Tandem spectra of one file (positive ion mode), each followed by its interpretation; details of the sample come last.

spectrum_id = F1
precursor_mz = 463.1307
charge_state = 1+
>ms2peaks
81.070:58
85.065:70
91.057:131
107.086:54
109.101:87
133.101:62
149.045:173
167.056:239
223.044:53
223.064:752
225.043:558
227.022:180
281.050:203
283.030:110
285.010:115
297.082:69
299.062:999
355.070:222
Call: By mass alone: 149.045 C5H9O5+, 133.101 C10H13+, 109.101 C8H13+, 107.086 C8H11+, 85.065 C5H9O+, 81.070 C6H9+. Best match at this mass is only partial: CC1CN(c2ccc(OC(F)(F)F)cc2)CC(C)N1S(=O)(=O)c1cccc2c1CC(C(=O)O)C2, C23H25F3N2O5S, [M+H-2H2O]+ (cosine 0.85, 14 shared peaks). Observed at 10.8 min.

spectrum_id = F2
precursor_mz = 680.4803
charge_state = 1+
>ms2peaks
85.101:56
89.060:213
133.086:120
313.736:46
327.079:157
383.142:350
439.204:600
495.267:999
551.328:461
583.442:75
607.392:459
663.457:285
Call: Likely Tris(2,4-di-tert-butylphenyl)phosphate, CC(C)(C)c1ccc(OP(=O)(Oc2ccc(C(C)(C)C)cc2C(C)(C)C)Oc2ccc(C(C)(C)C)cc2C(C)(C)C)c(C(C)(C)C)c1 (C42H63O4P, [M+NH4]+). Likely class: Organic phosphoric acids and derivatives. Estimated probability 0.82. Observed at 12.0 min.
Chance of each structure for C42H63O4P [M+NH4]+: Tris(2,4-di-tert-butylphenyl)phosphate, CC(C)(C)c1ccc(OP(=O)(Oc2ccc(C(C)(C)C)cc2C(C)(C)C)Oc2ccc(C(C)(C)C)cc2C(C)(C)C)c(C(C)(C)C)c1: 82%; something else: 18%
Peaks: 607.392: C38H56O4P+; 551.328: C34H48O4P+; 495.267: C30H40O4P+; 439.204: C26H32O4P+; 383.142: C22H24O4P+; 327.079: C18H16O4P+; 85.101: C6H13+

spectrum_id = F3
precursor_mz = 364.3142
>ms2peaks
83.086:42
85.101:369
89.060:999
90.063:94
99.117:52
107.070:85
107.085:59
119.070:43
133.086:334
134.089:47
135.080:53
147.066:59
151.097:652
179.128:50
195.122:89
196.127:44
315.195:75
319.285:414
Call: [M+H]+ of C20H42O5; a weak lead is 3,6,9,12-Tetraoxatetracosan-1-ol, CCCCCCCCCCCCOCCOCCOCCOCCO or something close to it. Likely class: Organooxygen compounds. The selected precursor is its M+1 isotope peak. Estimated probability 0.55. Observed at 10.8 min.

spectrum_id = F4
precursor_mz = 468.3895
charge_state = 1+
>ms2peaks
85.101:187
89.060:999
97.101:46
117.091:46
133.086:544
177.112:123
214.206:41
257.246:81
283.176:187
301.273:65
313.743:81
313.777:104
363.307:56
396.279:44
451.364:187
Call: Ion C24H54NO7+, likely [M+NH4]+ of C24H50O7; structure open. Likely class: Organooxygen compounds. Estimated probability 0.81. Observed at 12.0 min.
Chance of each structure for C24H50O7 [M+NH4]+: Hexaethylene glycol monododecyl ether, CCCCCCCCCCCCOCCOCCOCCOCCOCCOCCO: 20%; CCCCCCCCCCC(C)OCCOCCOCCOCCOCCOCCO (in silico): 5%; something else: 75%
Peaks: 451.364: C24H51O7+; 283.176: C12H27O7+; 117.091: C6H13O2+; 97.101: C7H13+; 85.101: C6H13+

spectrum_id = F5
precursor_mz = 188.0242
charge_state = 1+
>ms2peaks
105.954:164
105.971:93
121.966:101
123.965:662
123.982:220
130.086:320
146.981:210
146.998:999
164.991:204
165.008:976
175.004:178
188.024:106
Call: Reads as iron adduct ion (FeC5H12N2O2+). Estimated probability 0.81. Observed at 13.0 min.

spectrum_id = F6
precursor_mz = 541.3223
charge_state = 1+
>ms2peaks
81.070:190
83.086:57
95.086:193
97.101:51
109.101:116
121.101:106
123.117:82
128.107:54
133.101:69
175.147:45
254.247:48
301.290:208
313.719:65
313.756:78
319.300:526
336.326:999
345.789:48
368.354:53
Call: By mass alone: 133.101 C10H13+, 128.107 C7H14NO+, 123.117 C9H15+, 121.101 C9H13+, 109.101 C8H13+, 97.101 C7H13+, 95.086 C7H11+, 83.086 C6H11+, 81.070 C6H9+. Observed at 11.9 min.

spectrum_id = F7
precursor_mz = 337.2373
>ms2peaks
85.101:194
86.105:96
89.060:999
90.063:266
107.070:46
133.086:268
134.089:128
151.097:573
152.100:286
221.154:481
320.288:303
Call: Ion C20H33O4+, likely [M+H]+ of C20H32O4; structure open. Estimated probability 0.84. Observed at 10.8 min.
Peaks: 221.154: C14H21O2+; 151.097: C6H15O4+; 107.070: C4H11O3+; 85.101: C6H13+

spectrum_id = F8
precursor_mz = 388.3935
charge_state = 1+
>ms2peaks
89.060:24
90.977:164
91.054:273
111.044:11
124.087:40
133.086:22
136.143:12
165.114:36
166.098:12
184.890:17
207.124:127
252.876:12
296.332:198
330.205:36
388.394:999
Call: Likely N-Benzyldimethylstearyl ammonium, CCCCCCCCCCCCCCCCCC[N+](C)(C)Cc1ccccc1 or a close isomer (C27H50N, [M]+). Likely class: Benzene and substituted derivatives. This scan alone may not settle the call. Estimated probability 0.89. Observed at 13.0 min.
Chance of each structure for C27H50N [M]+: N-Benzyldimethylstearyl ammonium, CCCCCCCCCCCCCCCCCC[N+](C)(C)Cc1ccccc1: 89%; something else: 11%
Peaks: 388.394: precursor; 296.332: C20H42N+; 91.054: C7H7+

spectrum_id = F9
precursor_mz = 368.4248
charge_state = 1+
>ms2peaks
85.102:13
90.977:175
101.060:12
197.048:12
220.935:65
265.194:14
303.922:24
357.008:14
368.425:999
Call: By mass alone: 101.060 C5H9O2+, 85.102 C6H13+. Observed at 13.0 min.

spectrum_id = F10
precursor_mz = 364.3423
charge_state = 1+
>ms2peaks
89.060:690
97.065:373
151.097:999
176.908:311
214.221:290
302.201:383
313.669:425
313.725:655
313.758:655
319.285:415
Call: Best ion formula, uncertain: C20H46NO4+. Observed at 11.8 min.

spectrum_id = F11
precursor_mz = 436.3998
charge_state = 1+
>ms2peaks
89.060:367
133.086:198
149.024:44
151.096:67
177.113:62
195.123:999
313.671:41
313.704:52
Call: [M+NH4]+ of C24H50O5; a weak lead is 2-[2-[2-(2-hexadecoxyethoxy)ethoxy]ethoxy]ethanol, CCCCCCCCCCCCCCCCOCCOCCOCCOCCO or something close to it. Likely class: Organooxygen compounds. Estimated probability 0.52. Observed at 11.1 min.
Chance of each structure for C24H50O5 [M+NH4]+: 2-[2-[2-(2-hexadecoxyethoxy)ethoxy]ethoxy]ethanol, CCCCCCCCCCCCCCCCOCCOCCOCCOCCO: 52%; something else: 48%
Peaks: 195.123: C8H19O5+; 151.096: C6H15O4+

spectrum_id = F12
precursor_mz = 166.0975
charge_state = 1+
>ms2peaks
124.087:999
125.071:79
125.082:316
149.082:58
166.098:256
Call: Ion C8H12N3O+, likely [M+H]+ of C8H11N3O; structure open. Estimated probability 0.88. Observed at 11.9 min.
Chance of each structure for C8H11N3O [M+H]+: N-(2,5-dimethylpyrimidin-4-yl)acetamide, CC(=O)Nc1nc(C)ncc1C (in silico): 9%; CC(=O)Nc1cnc(C)nc1C (in silico): 4%; CC(=O)Nc1nc(C)cnc1C (in silico): 4%; something else: 83%
Peaks: 166.098: precursor; 125.071: C6H9N2O+; 124.087: C6H10N3+

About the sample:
Source given for the study: Ocean Environmental Samples
Instrument: Q Exactive
Method: Q Exactive
Data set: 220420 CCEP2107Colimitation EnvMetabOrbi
Tags: Ocean
Repository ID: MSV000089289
